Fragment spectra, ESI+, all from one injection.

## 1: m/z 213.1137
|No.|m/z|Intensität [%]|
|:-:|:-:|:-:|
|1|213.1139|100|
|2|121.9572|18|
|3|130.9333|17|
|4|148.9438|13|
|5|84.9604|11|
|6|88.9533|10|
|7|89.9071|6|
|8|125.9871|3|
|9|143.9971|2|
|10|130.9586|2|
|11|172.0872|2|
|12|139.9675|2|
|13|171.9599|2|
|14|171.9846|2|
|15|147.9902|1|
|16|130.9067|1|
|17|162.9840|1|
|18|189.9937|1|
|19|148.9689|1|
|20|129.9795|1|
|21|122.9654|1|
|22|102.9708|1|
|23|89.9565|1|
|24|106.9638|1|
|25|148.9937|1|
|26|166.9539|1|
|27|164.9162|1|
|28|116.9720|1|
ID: Reads as inorganic or metal-containing ion. It comes off at 14.1 min.

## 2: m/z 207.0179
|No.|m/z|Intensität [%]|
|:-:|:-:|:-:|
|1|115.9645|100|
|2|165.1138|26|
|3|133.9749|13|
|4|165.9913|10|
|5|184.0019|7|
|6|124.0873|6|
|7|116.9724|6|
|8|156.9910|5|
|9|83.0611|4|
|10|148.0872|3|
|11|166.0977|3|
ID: Reads as inorganic or metal-containing ion. A better scan would help confirm this. It comes off at 14.1 min.

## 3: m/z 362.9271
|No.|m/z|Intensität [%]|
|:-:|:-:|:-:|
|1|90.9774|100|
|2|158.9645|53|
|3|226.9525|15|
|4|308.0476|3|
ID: Likely salt cluster ion: C5H5O10Na6+. It comes off at 13.2 min.

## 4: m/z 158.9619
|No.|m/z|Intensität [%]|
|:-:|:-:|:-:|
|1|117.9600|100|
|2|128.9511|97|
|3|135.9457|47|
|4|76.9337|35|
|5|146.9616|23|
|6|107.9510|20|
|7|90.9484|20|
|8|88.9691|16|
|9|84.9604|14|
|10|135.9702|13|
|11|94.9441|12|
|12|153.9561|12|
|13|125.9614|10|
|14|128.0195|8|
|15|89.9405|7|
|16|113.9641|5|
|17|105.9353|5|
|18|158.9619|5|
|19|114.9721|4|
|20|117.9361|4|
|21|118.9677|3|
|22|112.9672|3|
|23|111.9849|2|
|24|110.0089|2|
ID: Reads as inorganic or metal-containing ion. It comes off at 14.1 min.

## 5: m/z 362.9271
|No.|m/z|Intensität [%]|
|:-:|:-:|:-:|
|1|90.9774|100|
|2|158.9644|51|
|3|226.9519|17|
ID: Likely salt cluster ion: C5H5O10Na6+. It comes off at 13.6 min.

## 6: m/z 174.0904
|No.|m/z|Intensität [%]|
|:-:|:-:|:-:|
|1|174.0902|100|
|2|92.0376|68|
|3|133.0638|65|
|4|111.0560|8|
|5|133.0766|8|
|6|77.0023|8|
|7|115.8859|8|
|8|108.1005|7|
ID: No confident formula. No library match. It comes off at 12.7 min.

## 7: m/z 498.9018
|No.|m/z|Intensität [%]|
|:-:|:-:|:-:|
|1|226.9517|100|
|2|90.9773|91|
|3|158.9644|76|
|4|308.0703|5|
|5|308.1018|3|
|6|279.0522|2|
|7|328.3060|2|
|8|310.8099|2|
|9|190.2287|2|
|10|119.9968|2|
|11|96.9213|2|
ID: Likely salt cluster ion: C7H3O10F6Na6+. It comes off at 13.9 min.

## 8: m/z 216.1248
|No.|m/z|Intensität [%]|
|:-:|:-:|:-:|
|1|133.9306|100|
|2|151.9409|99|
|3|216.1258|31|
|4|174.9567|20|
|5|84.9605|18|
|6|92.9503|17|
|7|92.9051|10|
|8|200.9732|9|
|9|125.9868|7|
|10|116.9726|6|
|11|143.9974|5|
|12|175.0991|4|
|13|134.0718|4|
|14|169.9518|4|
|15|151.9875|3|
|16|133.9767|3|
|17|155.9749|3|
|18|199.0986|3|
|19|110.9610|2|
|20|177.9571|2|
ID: Ion formula C11H14N5+; adduct and structure open. A better scan would help confirm this. Some main peaks are unassigned, so the spectrum may be mixed. It comes off at 14.1 min.

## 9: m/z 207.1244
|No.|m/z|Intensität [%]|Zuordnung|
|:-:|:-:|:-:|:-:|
|1|115.9646|100||
|2|165.1138|92|C8H13N4+ loss of C2H2O|
|3|124.0874|59|C6H10N3+ loss of C4H5NO|
|4|148.0872|56|C8H10N3+ loss of C2H5NO|
|5|207.1247|52|C10H15N4O+ (precursor)|
|6|190.0980|36|C10H12N3O+ loss of NH3|
|7|166.0977|21|C8H12N3O+ loss of C2H3N|
|8|107.0610|18|C6H7N2+|
|9|125.0714|9|C6H9N2O+ loss of C4H6N2|
|10|133.9752|8||
|11|116.9727|7||
|12|167.0818|6||
|13|83.0612|6|C4H7N2+|
|14|149.0713|5|C8H9N2O+ loss of C2H6N2|
|15|165.9910|5||
|16|189.1142|3||
|17|156.9908|3||
|18|98.9618|2||
|19|184.0031|2||
ID: Ion formula C10H15N4O+; adduct and structure open. It comes off at 14.0 min.

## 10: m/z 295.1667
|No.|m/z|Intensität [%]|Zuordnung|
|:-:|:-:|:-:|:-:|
|1|295.1671|100|C16H19N6+ (precursor)|
|2|254.1404|29|C14H16N5+ loss of C2H3N|
|3|237.1139|28|C14H13N4+ loss of C2H6N2|
|4|213.1139|24|C12H13N4+ loss of C4H6N2|
|5|90.9774|16||
|6|172.0872|12|C10H10N3+|
|7|158.9645|9||
|8|196.0875|4|C12H10N3+ loss of C4H9N3|
|9|278.1405|4|C16H16N5+ loss of NH3|
|10|107.0609|4|C6H7N2+|
|11|148.0871|3|C8H10N3+|
|12|231.1247|2||
|13|226.9519|2||
|14|131.0608|2|C8H7N2+|
|15|272.0400|1||
|16|84.9605|1||
|17|190.0978|1||
|18|124.0873|1||
ID: Ion formula C16H19N6+; adduct and structure open. A better scan would help confirm this. It comes off at 14.1 min.

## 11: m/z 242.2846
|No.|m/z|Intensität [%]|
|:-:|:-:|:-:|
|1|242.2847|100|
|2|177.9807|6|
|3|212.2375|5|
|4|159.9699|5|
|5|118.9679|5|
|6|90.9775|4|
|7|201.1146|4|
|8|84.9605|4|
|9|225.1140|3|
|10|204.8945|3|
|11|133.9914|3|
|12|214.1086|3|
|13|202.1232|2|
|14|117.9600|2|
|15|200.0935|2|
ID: Best ion formula, uncertain: C16H36N+. A better scan would help confirm this. It comes off at 14.1 min.

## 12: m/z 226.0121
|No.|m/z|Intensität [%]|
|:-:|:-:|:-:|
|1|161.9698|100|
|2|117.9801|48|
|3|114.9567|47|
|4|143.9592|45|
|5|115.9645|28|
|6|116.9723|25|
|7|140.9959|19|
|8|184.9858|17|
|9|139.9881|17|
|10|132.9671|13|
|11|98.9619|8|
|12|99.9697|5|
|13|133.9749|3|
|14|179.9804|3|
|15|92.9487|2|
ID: Reads as inorganic or metal-containing ion. It comes off at 14.1 min.

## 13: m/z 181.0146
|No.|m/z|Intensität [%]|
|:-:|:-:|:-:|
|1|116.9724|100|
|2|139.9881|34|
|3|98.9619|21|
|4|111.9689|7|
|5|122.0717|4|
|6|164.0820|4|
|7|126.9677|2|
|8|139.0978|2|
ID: Reads as inorganic or metal-containing ion. It comes off at 14.1 min.

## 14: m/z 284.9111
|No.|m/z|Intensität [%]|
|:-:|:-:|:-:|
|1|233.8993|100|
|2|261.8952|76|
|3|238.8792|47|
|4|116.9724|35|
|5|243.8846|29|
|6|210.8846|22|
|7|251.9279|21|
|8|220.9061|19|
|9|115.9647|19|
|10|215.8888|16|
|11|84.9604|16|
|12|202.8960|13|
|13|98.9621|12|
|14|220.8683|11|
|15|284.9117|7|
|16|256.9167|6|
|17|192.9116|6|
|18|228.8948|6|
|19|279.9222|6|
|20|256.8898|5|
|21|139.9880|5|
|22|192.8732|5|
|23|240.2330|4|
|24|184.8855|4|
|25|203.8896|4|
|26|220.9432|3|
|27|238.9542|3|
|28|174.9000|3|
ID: Reads as inorganic or metal-containing ion. It comes off at 14.1 min.

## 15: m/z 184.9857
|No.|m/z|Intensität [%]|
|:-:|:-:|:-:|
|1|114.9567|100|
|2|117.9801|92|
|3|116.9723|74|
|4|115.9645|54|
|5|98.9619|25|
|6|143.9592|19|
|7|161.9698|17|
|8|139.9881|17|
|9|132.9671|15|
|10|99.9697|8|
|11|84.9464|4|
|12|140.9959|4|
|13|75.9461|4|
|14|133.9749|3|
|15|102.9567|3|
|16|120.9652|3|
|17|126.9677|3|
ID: Reads as inorganic or metal-containing ion. It comes off at 14.1 min.

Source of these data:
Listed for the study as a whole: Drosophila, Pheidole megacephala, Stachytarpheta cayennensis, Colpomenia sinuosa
Instrument: Q Exactive
Latitude and longitude as deposited: 21.63 N, 158.05 W
Extract: methanol-water (7:3)
Method: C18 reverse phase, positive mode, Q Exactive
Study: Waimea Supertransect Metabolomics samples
